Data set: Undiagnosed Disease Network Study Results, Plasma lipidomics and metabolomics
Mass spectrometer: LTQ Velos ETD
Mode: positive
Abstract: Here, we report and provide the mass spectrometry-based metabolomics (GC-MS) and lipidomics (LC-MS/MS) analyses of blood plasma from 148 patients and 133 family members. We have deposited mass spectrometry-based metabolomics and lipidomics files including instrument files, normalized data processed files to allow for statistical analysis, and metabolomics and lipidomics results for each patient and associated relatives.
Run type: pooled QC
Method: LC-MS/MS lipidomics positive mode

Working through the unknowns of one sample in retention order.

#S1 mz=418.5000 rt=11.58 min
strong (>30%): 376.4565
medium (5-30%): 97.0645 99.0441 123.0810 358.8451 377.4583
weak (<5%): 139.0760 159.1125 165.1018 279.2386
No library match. Formula: undetermined. Small ions: 123.0810 C8H11O+, 99.0441 C5H7O2+.

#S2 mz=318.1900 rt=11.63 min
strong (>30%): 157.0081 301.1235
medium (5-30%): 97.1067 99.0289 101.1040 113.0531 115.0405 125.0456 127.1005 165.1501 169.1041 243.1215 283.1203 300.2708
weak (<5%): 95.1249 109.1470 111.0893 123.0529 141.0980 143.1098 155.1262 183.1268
Composition C15H28NO6+; not identified further. A better scan would help confirm this. Some main peaks are unassigned, so the spectrum may be mixed.

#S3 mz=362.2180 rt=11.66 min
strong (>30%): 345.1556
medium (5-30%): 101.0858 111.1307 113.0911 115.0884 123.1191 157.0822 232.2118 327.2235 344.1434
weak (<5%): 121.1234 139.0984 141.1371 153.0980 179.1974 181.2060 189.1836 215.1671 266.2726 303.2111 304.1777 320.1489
Best ion formula, uncertain: C17H32NO7+. A better scan would help confirm this.

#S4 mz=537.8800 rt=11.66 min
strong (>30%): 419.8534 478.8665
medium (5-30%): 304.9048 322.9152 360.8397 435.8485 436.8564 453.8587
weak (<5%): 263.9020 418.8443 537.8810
Reads as inorganic or metal-containing ion.

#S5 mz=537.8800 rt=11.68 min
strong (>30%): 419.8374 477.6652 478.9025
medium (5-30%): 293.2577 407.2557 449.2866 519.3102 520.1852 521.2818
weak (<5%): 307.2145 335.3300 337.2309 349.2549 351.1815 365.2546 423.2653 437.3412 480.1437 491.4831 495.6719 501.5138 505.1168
Reads as inorganic or metal-containing ion. A better scan would help confirm this.

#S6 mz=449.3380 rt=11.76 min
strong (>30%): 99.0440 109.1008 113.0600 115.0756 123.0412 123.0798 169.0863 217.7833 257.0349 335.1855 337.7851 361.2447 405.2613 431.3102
Best ion formula, uncertain: C26H45N2O4+. A better scan would help confirm this.

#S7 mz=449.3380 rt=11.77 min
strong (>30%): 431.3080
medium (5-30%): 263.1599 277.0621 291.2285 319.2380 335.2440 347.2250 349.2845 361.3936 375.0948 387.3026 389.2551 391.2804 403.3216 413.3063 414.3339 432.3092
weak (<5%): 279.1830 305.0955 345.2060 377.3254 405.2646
Best ion formula, uncertain: C26H45N2O4+. A better scan would help confirm this.

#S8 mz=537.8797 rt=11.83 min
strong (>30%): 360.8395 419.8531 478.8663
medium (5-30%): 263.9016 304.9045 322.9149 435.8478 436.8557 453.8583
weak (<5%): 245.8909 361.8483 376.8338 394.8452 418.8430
Reads as inorganic or metal-containing ion.
